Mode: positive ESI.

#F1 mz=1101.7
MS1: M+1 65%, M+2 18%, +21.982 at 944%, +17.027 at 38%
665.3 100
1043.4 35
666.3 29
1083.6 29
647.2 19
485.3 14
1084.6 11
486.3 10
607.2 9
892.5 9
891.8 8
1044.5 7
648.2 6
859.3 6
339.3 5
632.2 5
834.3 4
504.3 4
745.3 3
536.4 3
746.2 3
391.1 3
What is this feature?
Tentatively Aureobasidin A, CCC(C)C1NC(=O)C2CCCN2C(=O)C(Cc2ccccc2)N(C)C(=O)C(Cc2ccccc2)NC(=O)C(C(C)C)N(C)C(=O)C(C(C)CC)OC(=O)C(C(C)(C)O)N(C)C(=O)C(CC(C)C)NC(=O)C(C(C)C)N(C)C1=O or a related isomer (C60H92N8O11, [M+H]+). This scan alone may not settle the call. Observed at 51.3 min. Energy setting: 35.
Candidates for C60H92N8O11 [M+H]+, with the chance of each: Aureobasidin A, CCC(C)C1NC(=O)C2CCCN2C(=O)C(Cc2ccccc2)N(C)C(=O)C(Cc2ccccc2)NC(=O)C(C(C)C)N(C)C(=O)C(C(C)CC)OC(=O)C(C(C)(C)O)N(C)C(=O)C(CC(C)C)NC(=O)C(C(C)C)N(C)C1=O (0.52); not listed (0.48)

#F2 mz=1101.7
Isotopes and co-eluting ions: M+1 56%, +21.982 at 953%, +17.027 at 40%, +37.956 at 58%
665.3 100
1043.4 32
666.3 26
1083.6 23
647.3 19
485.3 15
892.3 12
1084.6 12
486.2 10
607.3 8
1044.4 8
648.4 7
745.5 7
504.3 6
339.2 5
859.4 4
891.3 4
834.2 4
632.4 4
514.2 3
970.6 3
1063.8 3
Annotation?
Tentatively Aureobasidin A, CCC(C)C1NC(=O)C2CCCN2C(=O)C(Cc2ccccc2)N(C)C(=O)C(Cc2ccccc2)NC(=O)C(C(C)C)N(C)C(=O)C(C(C)CC)OC(=O)C(C(C)(C)O)N(C)C(=O)C(CC(C)C)NC(=O)C(C(C)C)N(C)C1=O or a related isomer (C60H92N8O11, [M+H]+). This scan alone may not settle the call. Observed at 51.4 min. Energy setting: 35.
Candidates for C60H92N8O11 [M+H]+, with the chance of each: Aureobasidin A, CCC(C)C1NC(=O)C2CCCN2C(=O)C(Cc2ccccc2)N(C)C(=O)C(Cc2ccccc2)NC(=O)C(C(C)C)N(C)C(=O)C(C(C)CC)OC(=O)C(C(C)(C)O)N(C)C(=O)C(CC(C)C)NC(=O)C(C(C)C)N(C)C1=O (0.52); not listed (0.48)

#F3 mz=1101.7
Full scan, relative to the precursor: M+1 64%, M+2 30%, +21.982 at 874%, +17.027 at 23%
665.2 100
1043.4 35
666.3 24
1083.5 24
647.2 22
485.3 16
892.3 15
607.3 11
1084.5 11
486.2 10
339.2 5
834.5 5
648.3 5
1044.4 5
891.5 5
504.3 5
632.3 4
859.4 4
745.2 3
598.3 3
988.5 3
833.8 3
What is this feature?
Fragments: 665.2 C31H33N6O11+, 647.2 C33H35N4O10+. Tentatively Aureobasidin A, CCC(C)C1NC(=O)C2CCCN2C(=O)C(Cc2ccccc2)N(C)C(=O)C(Cc2ccccc2)NC(=O)C(C(C)C)N(C)C(=O)C(C(C)CC)OC(=O)C(C(C)(C)O)N(C)C(=O)C(CC(C)C)NC(=O)C(C(C)C)N(C)C1=O or a related isomer (C60H92N8O11, [M+H]+). Observed at 51.4 min. Energy setting: 35.
Candidates for C60H92N8O11 [M+H]+, with the chance of each: Aureobasidin A, CCC(C)C1NC(=O)C2CCCN2C(=O)C(Cc2ccccc2)N(C)C(=O)C(Cc2ccccc2)NC(=O)C(C(C)C)N(C)C(=O)C(C(C)CC)OC(=O)C(C(C)(C)O)N(C)C(=O)C(CC(C)C)NC(=O)C(C(C)C)N(C)C1=O (0.56); not listed (0.44)

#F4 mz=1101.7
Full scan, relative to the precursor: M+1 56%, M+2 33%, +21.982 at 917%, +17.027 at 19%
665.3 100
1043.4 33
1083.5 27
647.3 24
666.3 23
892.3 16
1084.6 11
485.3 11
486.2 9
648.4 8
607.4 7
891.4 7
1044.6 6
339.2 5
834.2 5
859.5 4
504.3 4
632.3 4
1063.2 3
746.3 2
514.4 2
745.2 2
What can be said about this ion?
Tentatively Aureobasidin A, CCC(C)C1NC(=O)C2CCCN2C(=O)C(Cc2ccccc2)N(C)C(=O)C(Cc2ccccc2)NC(=O)C(C(C)C)N(C)C(=O)C(C(C)CC)OC(=O)C(C(C)(C)O)N(C)C(=O)C(CC(C)C)NC(=O)C(C(C)C)N(C)C1=O or a related isomer (C60H92N8O11, [M+H]+). This scan alone may not settle the call. Observed at 51.4 min. Energy setting: 35.
Candidates for C60H92N8O11 [M+H]+, with the chance of each: Aureobasidin A, CCC(C)C1NC(=O)C2CCCN2C(=O)C(Cc2ccccc2)N(C)C(=O)C(Cc2ccccc2)NC(=O)C(C(C)C)N(C)C(=O)C(C(C)CC)OC(=O)C(C(C)(C)O)N(C)C(=O)C(CC(C)C)NC(=O)C(C(C)C)N(C)C1=O (0.52); not listed (0.48)

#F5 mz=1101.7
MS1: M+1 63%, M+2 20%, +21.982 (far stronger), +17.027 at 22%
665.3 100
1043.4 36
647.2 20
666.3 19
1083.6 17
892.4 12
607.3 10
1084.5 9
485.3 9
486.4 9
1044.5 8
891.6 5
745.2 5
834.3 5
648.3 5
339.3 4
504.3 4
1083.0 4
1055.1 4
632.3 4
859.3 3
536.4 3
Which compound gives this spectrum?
Tentatively Aureobasidin A, CCC(C)C1NC(=O)C2CCCN2C(=O)C(Cc2ccccc2)N(C)C(=O)C(Cc2ccccc2)NC(=O)C(C(C)C)N(C)C(=O)C(C(C)CC)OC(=O)C(C(C)(C)O)N(C)C(=O)C(CC(C)C)NC(=O)C(C(C)C)N(C)C1=O or a related isomer (C60H92N8O11, [M+H]+). Observed at 51.4 min. Energy setting: 35.
Candidates for C60H92N8O11 [M+H]+, with the chance of each: Aureobasidin A, CCC(C)C1NC(=O)C2CCCN2C(=O)C(Cc2ccccc2)N(C)C(=O)C(Cc2ccccc2)NC(=O)C(C(C)C)N(C)C(=O)C(C(C)CC)OC(=O)C(C(C)(C)O)N(C)C(=O)C(CC(C)C)NC(=O)C(C(C)C)N(C)C1=O (0.56); not listed (0.44)

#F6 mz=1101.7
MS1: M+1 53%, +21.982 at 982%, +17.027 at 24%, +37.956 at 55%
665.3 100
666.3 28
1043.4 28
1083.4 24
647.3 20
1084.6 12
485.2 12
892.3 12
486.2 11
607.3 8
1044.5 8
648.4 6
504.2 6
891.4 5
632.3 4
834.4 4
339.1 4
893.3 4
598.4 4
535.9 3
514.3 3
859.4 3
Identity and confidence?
Tentatively Aureobasidin A, CCC(C)C1NC(=O)C2CCCN2C(=O)C(Cc2ccccc2)N(C)C(=O)C(Cc2ccccc2)NC(=O)C(C(C)C)N(C)C(=O)C(C(C)CC)OC(=O)C(C(C)(C)O)N(C)C(=O)C(CC(C)C)NC(=O)C(C(C)C)N(C)C1=O or a related isomer (C60H92N8O11, [M+H]+). This scan alone may not settle the call. Observed at 51.4 min. Energy setting: 35.
Candidates for C60H92N8O11 [M+H]+, with the chance of each: Aureobasidin A, CCC(C)C1NC(=O)C2CCCN2C(=O)C(Cc2ccccc2)N(C)C(=O)C(Cc2ccccc2)NC(=O)C(C(C)C)N(C)C(=O)C(C(C)CC)OC(=O)C(C(C)(C)O)N(C)C(=O)C(CC(C)C)NC(=O)C(C(C)C)N(C)C1=O (0.52); not listed (0.48)

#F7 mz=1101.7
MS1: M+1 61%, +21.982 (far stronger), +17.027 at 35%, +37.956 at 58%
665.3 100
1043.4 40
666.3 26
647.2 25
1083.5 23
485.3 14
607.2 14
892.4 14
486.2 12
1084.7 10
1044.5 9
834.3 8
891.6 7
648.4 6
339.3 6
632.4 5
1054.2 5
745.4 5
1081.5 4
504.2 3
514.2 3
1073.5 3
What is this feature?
Best ion formula, uncertain: C60H93N8O11+. Observed at 51.4 min. Energy setting: 35.

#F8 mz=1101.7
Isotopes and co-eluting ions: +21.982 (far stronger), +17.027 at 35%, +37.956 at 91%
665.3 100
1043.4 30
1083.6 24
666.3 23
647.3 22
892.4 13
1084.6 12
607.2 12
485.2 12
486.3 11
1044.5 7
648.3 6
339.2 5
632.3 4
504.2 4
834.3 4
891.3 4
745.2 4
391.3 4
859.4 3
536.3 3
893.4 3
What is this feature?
Tentatively Aureobasidin A, CCC(C)C1NC(=O)C2CCCN2C(=O)C(Cc2ccccc2)N(C)C(=O)C(Cc2ccccc2)NC(=O)C(C(C)C)N(C)C(=O)C(C(C)CC)OC(=O)C(C(C)(C)O)N(C)C(=O)C(CC(C)C)NC(=O)C(C(C)C)N(C)C1=O or a related isomer (C60H92N8O11, [M+H]+). Observed at 51.5 min. Energy setting: 35.
Candidates for C60H92N8O11 [M+H]+, with the chance of each: Aureobasidin A, CCC(C)C1NC(=O)C2CCCN2C(=O)C(Cc2ccccc2)N(C)C(=O)C(Cc2ccccc2)NC(=O)C(C(C)C)N(C)C(=O)C(C(C)CC)OC(=O)C(C(C)(C)O)N(C)C(=O)C(CC(C)C)NC(=O)C(C(C)C)N(C)C1=O (0.56); not listed (0.44)

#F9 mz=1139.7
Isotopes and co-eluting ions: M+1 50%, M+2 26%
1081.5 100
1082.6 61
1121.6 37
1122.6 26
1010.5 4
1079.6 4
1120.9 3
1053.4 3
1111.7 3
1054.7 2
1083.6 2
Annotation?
Best ion formula, uncertain: C60H92KN8O11+. This ion alone may not settle the call. Observed at 51.5 min. Energy setting: 35.

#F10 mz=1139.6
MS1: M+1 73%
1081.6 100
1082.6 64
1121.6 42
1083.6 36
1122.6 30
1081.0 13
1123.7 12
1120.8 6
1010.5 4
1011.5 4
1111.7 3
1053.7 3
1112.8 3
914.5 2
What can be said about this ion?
Tentatively Aureobasidin A, CCC(C)C1NC(=O)C2CCCN2C(=O)C(Cc2ccccc2)N(C)C(=O)C(Cc2ccccc2)NC(=O)C(C(C)C)N(C)C(=O)C(C(C)CC)OC(=O)C(C(C)(C)O)N(C)C(=O)C(CC(C)C)NC(=O)C(C(C)C)N(C)C1=O or a related isomer (C60H92N8O11, [M+K]+). This ion alone may not settle the call. Observed at 51.5 min. Energy setting: 35.

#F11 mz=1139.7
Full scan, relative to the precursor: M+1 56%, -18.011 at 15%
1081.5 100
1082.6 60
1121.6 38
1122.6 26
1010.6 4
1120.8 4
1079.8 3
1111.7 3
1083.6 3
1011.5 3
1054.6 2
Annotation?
Best ion formula, uncertain: C60H92KN8O11+. This ion alone may not settle the call. Observed at 51.5 min. Energy setting: 35.

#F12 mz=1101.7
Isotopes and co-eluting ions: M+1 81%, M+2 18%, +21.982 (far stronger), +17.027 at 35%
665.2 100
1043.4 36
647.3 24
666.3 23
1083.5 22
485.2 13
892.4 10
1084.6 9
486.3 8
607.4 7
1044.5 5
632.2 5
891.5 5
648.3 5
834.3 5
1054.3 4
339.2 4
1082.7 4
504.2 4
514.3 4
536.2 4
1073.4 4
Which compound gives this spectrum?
Tentatively Aureobasidin A, CCC(C)C1NC(=O)C2CCCN2C(=O)C(Cc2ccccc2)N(C)C(=O)C(Cc2ccccc2)NC(=O)C(C(C)C)N(C)C(=O)C(C(C)CC)OC(=O)C(C(C)(C)O)N(C)C(=O)C(CC(C)C)NC(=O)C(C(C)C)N(C)C1=O or a related isomer (C60H92N8O11, [M+H]+). This scan alone may not settle the call. Observed at 51.5 min. Energy setting: 35.
Candidates for C60H92N8O11 [M+H]+, with the chance of each: Aureobasidin A, CCC(C)C1NC(=O)C2CCCN2C(=O)C(Cc2ccccc2)N(C)C(=O)C(Cc2ccccc2)NC(=O)C(C(C)C)N(C)C(=O)C(C(C)CC)OC(=O)C(C(C)(C)O)N(C)C(=O)C(CC(C)C)NC(=O)C(C(C)C)N(C)C1=O (0.52); not listed (0.48)

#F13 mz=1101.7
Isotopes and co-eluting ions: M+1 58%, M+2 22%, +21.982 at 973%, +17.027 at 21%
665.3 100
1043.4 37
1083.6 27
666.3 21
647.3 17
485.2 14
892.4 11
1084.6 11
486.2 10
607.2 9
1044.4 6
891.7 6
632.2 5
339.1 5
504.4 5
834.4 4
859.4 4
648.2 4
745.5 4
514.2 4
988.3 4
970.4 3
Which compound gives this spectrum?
Tentatively Aureobasidin A, CCC(C)C1NC(=O)C2CCCN2C(=O)C(Cc2ccccc2)N(C)C(=O)C(Cc2ccccc2)NC(=O)C(C(C)C)N(C)C(=O)C(C(C)CC)OC(=O)C(C(C)(C)O)N(C)C(=O)C(CC(C)C)NC(=O)C(C(C)C)N(C)C1=O or a related isomer (C60H92N8O11, [M+H]+). This scan alone may not settle the call. Observed at 51.5 min. Energy setting: 35.
Candidates for C60H92N8O11 [M+H]+, with the chance of each: Aureobasidin A, CCC(C)C1NC(=O)C2CCCN2C(=O)C(Cc2ccccc2)N(C)C(=O)C(Cc2ccccc2)NC(=O)C(C(C)C)N(C)C(=O)C(C(C)CC)OC(=O)C(C(C)(C)O)N(C)C(=O)C(CC(C)C)NC(=O)C(C(C)C)N(C)C1=O (0.52); not listed (0.48)

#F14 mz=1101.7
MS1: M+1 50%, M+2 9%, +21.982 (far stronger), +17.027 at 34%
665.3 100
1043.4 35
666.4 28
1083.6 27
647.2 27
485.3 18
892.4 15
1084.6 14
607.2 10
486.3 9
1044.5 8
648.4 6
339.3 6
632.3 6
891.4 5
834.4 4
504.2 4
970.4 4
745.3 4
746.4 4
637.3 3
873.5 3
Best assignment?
Tentatively Aureobasidin A, CCC(C)C1NC(=O)C2CCCN2C(=O)C(Cc2ccccc2)N(C)C(=O)C(Cc2ccccc2)NC(=O)C(C(C)C)N(C)C(=O)C(C(C)CC)OC(=O)C(C(C)(C)O)N(C)C(=O)C(CC(C)C)NC(=O)C(C(C)C)N(C)C1=O or a related isomer (C60H92N8O11, [M+H]+). This scan alone may not settle the call. Observed at 51.6 min. Energy setting: 35.
Candidates for C60H92N8O11 [M+H]+, with the chance of each: Aureobasidin A, CCC(C)C1NC(=O)C2CCCN2C(=O)C(Cc2ccccc2)N(C)C(=O)C(Cc2ccccc2)NC(=O)C(C(C)C)N(C)C(=O)C(C(C)CC)OC(=O)C(C(C)(C)O)N(C)C(=O)C(CC(C)C)NC(=O)C(C(C)C)N(C)C1=O (0.52); not listed (0.48)

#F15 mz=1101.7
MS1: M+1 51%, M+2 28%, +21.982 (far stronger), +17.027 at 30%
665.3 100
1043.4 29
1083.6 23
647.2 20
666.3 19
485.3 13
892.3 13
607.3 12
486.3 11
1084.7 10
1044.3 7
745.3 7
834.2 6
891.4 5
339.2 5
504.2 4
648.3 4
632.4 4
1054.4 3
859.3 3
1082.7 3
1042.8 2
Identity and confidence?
Tentatively Aureobasidin A, CCC(C)C1NC(=O)C2CCCN2C(=O)C(Cc2ccccc2)N(C)C(=O)C(Cc2ccccc2)NC(=O)C(C(C)C)N(C)C(=O)C(C(C)CC)OC(=O)C(C(C)(C)O)N(C)C(=O)C(CC(C)C)NC(=O)C(C(C)C)N(C)C1=O or a related isomer (C60H92N8O11, [M+H]+). This scan alone may not settle the call. Observed at 51.6 min. Energy setting: 35.
Candidates for C60H92N8O11 [M+H]+, with the chance of each: Aureobasidin A, CCC(C)C1NC(=O)C2CCCN2C(=O)C(Cc2ccccc2)N(C)C(=O)C(Cc2ccccc2)NC(=O)C(C(C)C)N(C)C(=O)C(C(C)CC)OC(=O)C(C(C)(C)O)N(C)C(=O)C(CC(C)C)NC(=O)C(C(C)C)N(C)C1=O (0.52); not listed (0.48)

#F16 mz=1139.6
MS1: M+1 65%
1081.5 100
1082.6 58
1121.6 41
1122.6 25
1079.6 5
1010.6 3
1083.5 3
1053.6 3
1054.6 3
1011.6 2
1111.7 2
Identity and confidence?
Best ion formula, uncertain: C60H92KN8O11+. This ion alone may not settle the call. Observed at 51.6 min. Energy setting: 35.

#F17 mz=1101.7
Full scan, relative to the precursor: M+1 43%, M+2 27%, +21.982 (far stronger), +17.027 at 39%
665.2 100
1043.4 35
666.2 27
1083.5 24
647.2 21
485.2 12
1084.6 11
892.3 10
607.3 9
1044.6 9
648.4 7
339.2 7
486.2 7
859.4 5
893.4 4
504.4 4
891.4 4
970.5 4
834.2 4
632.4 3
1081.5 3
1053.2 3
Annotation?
Tentatively Aureobasidin A, CCC(C)C1NC(=O)C2CCCN2C(=O)C(Cc2ccccc2)N(C)C(=O)C(Cc2ccccc2)NC(=O)C(C(C)C)N(C)C(=O)C(C(C)CC)OC(=O)C(C(C)(C)O)N(C)C(=O)C(CC(C)C)NC(=O)C(C(C)C)N(C)C1=O or a related isomer (C60H92N8O11, [M+H]+). This scan alone may not settle the call. Observed at 51.6 min. Energy setting: 35.
Candidates for C60H92N8O11 [M+H]+, with the chance of each: Aureobasidin A, CCC(C)C1NC(=O)C2CCCN2C(=O)C(Cc2ccccc2)N(C)C(=O)C(Cc2ccccc2)NC(=O)C(C(C)C)N(C)C(=O)C(C(C)CC)OC(=O)C(C(C)(C)O)N(C)C(=O)C(CC(C)C)NC(=O)C(C(C)C)N(C)C1=O (0.52); not listed (0.48)

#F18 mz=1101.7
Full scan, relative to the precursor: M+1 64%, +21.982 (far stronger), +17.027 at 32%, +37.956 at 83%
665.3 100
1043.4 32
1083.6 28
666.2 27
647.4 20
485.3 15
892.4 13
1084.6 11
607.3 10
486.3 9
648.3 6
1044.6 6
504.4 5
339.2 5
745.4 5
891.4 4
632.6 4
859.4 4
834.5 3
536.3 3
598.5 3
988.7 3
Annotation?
Tentatively Aureobasidin A, CCC(C)C1NC(=O)C2CCCN2C(=O)C(Cc2ccccc2)N(C)C(=O)C(Cc2ccccc2)NC(=O)C(C(C)C)N(C)C(=O)C(C(C)CC)OC(=O)C(C(C)(C)O)N(C)C(=O)C(CC(C)C)NC(=O)C(C(C)C)N(C)C1=O or a related isomer (C60H92N8O11, [M+H]+). Observed at 51.6 min. Energy setting: 35.
Candidates for C60H92N8O11 [M+H]+, with the chance of each: Aureobasidin A, CCC(C)C1NC(=O)C2CCCN2C(=O)C(Cc2ccccc2)N(C)C(=O)C(Cc2ccccc2)NC(=O)C(C(C)C)N(C)C(=O)C(C(C)CC)OC(=O)C(C(C)(C)O)N(C)C(=O)C(CC(C)C)NC(=O)C(C(C)C)N(C)C1=O (0.56); not listed (0.44)

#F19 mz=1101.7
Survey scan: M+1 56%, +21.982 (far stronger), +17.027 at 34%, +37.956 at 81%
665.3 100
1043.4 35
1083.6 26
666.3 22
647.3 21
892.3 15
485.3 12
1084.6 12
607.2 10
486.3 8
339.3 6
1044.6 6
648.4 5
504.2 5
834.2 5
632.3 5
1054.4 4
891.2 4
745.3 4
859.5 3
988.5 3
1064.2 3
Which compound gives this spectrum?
Tentatively Aureobasidin A, CCC(C)C1NC(=O)C2CCCN2C(=O)C(Cc2ccccc2)N(C)C(=O)C(Cc2ccccc2)NC(=O)C(C(C)C)N(C)C(=O)C(C(C)CC)OC(=O)C(C(C)(C)O)N(C)C(=O)C(CC(C)C)NC(=O)C(C(C)C)N(C)C1=O or a related isomer (C60H92N8O11, [M+H]+). Observed at 51.6 min. Energy setting: 35.
Candidates for C60H92N8O11 [M+H]+, with the chance of each: Aureobasidin A, CCC(C)C1NC(=O)C2CCCN2C(=O)C(Cc2ccccc2)N(C)C(=O)C(Cc2ccccc2)NC(=O)C(C(C)C)N(C)C(=O)C(C(C)CC)OC(=O)C(C(C)(C)O)N(C)C(=O)C(CC(C)C)NC(=O)C(C(C)C)N(C)C1=O (0.32); not listed (0.68)

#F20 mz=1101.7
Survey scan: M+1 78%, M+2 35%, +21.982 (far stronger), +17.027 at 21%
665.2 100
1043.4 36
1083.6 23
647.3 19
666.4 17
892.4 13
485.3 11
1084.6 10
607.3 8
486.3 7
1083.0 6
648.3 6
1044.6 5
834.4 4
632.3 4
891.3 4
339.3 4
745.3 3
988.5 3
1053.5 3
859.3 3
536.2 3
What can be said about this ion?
Tentatively Aureobasidin A, CCC(C)C1NC(=O)C2CCCN2C(=O)C(Cc2ccccc2)N(C)C(=O)C(Cc2ccccc2)NC(=O)C(C(C)C)N(C)C(=O)C(C(C)CC)OC(=O)C(C(C)(C)O)N(C)C(=O)C(CC(C)C)NC(=O)C(C(C)C)N(C)C1=O or a related isomer (C60H92N8O11, [M+H]+). This scan alone may not settle the call. Observed at 51.7 min. Energy setting: 35.
Candidates for C60H92N8O11 [M+H]+, with the chance of each: Aureobasidin A, CCC(C)C1NC(=O)C2CCCN2C(=O)C(Cc2ccccc2)N(C)C(=O)C(Cc2ccccc2)NC(=O)C(C(C)C)N(C)C(=O)C(C(C)CC)OC(=O)C(C(C)(C)O)N(C)C(=O)C(CC(C)C)NC(=O)C(C(C)C)N(C)C1=O (0.52); not listed (0.48)

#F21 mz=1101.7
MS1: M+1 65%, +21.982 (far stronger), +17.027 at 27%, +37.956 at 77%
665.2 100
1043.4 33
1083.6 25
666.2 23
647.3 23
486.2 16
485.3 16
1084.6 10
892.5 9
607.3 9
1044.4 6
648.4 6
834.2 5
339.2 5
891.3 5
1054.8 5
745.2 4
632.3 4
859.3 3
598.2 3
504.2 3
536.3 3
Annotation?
Tentatively Aureobasidin A, CCC(C)C1NC(=O)C2CCCN2C(=O)C(Cc2ccccc2)N(C)C(=O)C(Cc2ccccc2)NC(=O)C(C(C)C)N(C)C(=O)C(C(C)CC)OC(=O)C(C(C)(C)O)N(C)C(=O)C(CC(C)C)NC(=O)C(C(C)C)N(C)C1=O or a related isomer (C60H92N8O11, [M+H]+). Observed at 51.7 min. Energy setting: 35.
Candidates for C60H92N8O11 [M+H]+, with the chance of each: Aureobasidin A, CCC(C)C1NC(=O)C2CCCN2C(=O)C(Cc2ccccc2)N(C)C(=O)C(Cc2ccccc2)NC(=O)C(C(C)C)N(C)C(=O)C(C(C)CC)OC(=O)C(C(C)(C)O)N(C)C(=O)C(CC(C)C)NC(=O)C(C(C)C)N(C)C1=O (0.56); not listed (0.44)

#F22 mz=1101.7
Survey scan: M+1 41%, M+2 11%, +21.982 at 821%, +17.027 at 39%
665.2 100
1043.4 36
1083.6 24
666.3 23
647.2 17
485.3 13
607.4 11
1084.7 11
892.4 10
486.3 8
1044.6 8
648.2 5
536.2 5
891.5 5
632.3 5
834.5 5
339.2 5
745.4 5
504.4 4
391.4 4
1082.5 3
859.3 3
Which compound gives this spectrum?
Tentatively Aureobasidin A, CCC(C)C1NC(=O)C2CCCN2C(=O)C(Cc2ccccc2)N(C)C(=O)C(Cc2ccccc2)NC(=O)C(C(C)C)N(C)C(=O)C(C(C)CC)OC(=O)C(C(C)(C)O)N(C)C(=O)C(CC(C)C)NC(=O)C(C(C)C)N(C)C1=O or a related isomer (C60H92N8O11, [M+H]+). This scan alone may not settle the call. Observed at 51.7 min. Energy setting: 35.
Candidates for C60H92N8O11 [M+H]+, with the chance of each: Aureobasidin A, CCC(C)C1NC(=O)C2CCCN2C(=O)C(Cc2ccccc2)N(C)C(=O)C(Cc2ccccc2)NC(=O)C(C(C)C)N(C)C(=O)C(C(C)CC)OC(=O)C(C(C)(C)O)N(C)C(=O)C(CC(C)C)NC(=O)C(C(C)C)N(C)C1=O (0.52); not listed (0.48)

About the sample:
Listed for the study as a whole: Arabidopsis thaliana, blank sample
Acquired on: LTQ-FT (Thermo Fisher Scientific)
Sample: ecotype: Col-0; genotype: wild-type; tissue: leaf; organism: Arabidopsis thaliana
Project: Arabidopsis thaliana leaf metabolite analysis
